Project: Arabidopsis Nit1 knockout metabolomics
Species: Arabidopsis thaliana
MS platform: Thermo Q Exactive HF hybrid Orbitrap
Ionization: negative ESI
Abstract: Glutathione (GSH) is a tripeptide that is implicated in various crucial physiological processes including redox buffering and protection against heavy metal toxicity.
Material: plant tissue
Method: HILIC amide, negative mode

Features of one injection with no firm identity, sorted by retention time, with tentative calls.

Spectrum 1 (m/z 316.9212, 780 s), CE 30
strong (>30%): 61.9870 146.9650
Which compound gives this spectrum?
Probably not a sample metabolite as such: salt cluster ion, N4O12Na3-. Estimated probability 0.89.

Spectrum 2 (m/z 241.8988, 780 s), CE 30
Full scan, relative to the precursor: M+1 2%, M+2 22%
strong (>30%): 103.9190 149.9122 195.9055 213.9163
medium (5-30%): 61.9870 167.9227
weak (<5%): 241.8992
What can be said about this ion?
Reads as inorganic or metal-containing ion. Estimated probability 0.80.

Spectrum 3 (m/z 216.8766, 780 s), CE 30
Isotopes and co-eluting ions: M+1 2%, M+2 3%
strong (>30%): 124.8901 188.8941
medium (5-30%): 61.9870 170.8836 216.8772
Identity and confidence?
Reads as inorganic or metal-containing ion. Estimated probability 0.80.

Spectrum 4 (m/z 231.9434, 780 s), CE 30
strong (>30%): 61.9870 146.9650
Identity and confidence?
Probably not a sample metabolite as such: salt cluster ion, N3O9Na2-. Estimated probability 0.97.

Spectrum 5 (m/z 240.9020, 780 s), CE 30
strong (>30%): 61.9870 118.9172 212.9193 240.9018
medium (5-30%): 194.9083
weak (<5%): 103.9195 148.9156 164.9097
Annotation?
Reads as inorganic or metal-containing ion. Estimated probability 0.80.

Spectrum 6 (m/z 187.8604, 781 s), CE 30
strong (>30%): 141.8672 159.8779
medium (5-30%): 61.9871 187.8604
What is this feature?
Reads as inorganic or metal-containing ion. Estimated probability 0.80.

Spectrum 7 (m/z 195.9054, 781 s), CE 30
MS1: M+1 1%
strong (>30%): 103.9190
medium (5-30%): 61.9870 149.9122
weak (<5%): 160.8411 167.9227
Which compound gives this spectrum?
Reads as inorganic or metal-containing ion. Estimated probability 0.80.

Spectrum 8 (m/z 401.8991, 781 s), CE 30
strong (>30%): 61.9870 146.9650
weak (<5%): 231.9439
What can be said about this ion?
Probably not a sample metabolite as such: salt cluster ion, N5O15Na4-. Estimated probability 0.97.
